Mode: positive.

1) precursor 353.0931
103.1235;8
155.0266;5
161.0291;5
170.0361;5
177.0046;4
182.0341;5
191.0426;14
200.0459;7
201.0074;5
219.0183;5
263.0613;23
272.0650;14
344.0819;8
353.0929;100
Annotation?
Fragments with one fitting formula: 103.1235 C5H15N2+. Elutes at 29 s.

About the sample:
Species: Mus musculus
Mass spectrometer: maXis
Preparation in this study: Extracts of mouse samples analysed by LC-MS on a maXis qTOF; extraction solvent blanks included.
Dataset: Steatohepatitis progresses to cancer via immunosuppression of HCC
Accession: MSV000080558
